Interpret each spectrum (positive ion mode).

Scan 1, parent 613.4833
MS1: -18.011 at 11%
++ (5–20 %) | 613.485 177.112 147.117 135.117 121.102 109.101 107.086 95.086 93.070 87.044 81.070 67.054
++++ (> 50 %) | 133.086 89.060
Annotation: Fragments with one fitting formula: 147.117 C11H15+, 135.117 C10H15+, 133.086 C6H13O3+, 121.102 C9H13+, 109.101 C8H13+, 107.086 C8H11+, 95.086 C7H11+, 93.070 C7H9+, 89.060 C4H9O2+, 87.044 C4H7O2+, 81.070 C6H9+, 67.054 C5H7+. Often a marker: 133.086 (polyethylene glycol unit), 89.060 (polyethylene glycol unit); isomers are possible. No confident formula. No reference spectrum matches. Retention 450 s. Energy setting: 30.

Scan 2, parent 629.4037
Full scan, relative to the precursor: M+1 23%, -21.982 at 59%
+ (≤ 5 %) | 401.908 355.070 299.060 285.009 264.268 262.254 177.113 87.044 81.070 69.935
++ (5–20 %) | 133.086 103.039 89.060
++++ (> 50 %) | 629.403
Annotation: Fragments with one fitting formula: 133.086 C6H13O3+, 103.039 C4H7O3+, 89.060 C4H9O2+, 87.044 C4H7O2+, 81.070 C6H9+. Often a marker: 133.086 (polyethylene glycol unit), 89.060 (polyethylene glycol unit); isomers are possible. No confident formula. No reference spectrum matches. Retention 446 s. Energy setting: 30.

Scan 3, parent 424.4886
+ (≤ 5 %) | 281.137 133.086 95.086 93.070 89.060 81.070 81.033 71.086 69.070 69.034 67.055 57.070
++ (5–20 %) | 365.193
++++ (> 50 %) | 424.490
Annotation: Fragments with one fitting formula: 133.086 C6H13O3+, 95.086 C7H11+, 93.070 C7H9+, 89.060 C4H9O2+, 81.070 C6H9+, 81.033 C5H5O+, 71.086 C5H11+, 69.070 C5H9+, 69.034 C4H5O+, 67.055 C5H7+, 57.070 C4H9+. Often a marker: 133.086 (polyethylene glycol unit), 89.060 (polyethylene glycol unit); isomers are possible. No confident formula. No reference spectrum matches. The spectrum may be mixed. Retention 446 s. Energy setting: 30.

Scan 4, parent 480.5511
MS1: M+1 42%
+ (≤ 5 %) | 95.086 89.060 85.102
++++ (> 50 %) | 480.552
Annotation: Composition C33H70N+; not identified further. Retention 448 s. Energy setting: 30.

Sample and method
Organism or sample type: Staphylococcus xylosus
Mass spectrometer: Thermo Orbitrap Exploris 120
Group: psychrophile
Material: sterilized milk culture
Strain: isolate E63
Method: positive ion mode
Treatment: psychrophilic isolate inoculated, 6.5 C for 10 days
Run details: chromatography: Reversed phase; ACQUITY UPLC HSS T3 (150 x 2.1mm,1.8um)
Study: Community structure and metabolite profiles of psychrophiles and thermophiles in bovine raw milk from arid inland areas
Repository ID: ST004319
